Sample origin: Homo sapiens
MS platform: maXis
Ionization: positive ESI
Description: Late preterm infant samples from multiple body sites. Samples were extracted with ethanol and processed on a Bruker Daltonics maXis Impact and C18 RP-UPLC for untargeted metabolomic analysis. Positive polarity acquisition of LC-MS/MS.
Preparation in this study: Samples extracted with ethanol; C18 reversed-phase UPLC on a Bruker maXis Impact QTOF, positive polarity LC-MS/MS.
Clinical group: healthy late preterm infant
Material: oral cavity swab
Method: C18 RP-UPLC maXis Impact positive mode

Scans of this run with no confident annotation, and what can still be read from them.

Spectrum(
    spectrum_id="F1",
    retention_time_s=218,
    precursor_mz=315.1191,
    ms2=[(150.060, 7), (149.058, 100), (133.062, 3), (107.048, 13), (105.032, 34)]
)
Tentative composition C18H19O5+. A better scan would help confirm this. Some main peaks are unassigned, so the spectrum may be mixed.

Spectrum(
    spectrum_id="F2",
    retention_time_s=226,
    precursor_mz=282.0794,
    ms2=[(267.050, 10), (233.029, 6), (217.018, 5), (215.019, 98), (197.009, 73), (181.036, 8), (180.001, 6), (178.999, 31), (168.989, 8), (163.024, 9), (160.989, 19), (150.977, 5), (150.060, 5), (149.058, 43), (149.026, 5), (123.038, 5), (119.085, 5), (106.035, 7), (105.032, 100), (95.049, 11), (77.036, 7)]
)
Likely metal adduct ion. Confidence 0.51.

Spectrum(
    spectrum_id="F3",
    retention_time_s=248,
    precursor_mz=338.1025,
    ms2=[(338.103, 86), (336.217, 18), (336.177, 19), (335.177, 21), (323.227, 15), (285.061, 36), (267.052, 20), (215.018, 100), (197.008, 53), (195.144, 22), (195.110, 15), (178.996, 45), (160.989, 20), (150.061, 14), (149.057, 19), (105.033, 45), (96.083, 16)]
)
No confident match or formula.

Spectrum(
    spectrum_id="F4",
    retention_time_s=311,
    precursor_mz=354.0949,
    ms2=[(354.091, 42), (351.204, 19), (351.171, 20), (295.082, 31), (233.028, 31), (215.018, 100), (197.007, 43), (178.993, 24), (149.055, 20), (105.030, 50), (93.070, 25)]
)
Formula candidates: C14H16N3O8+ 0.31.

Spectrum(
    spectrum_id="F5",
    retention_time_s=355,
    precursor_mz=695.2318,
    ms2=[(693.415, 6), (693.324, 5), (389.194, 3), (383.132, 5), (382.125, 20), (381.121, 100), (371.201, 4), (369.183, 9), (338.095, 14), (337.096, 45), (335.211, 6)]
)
Formula candidates: C36H39O14+ 0.15.
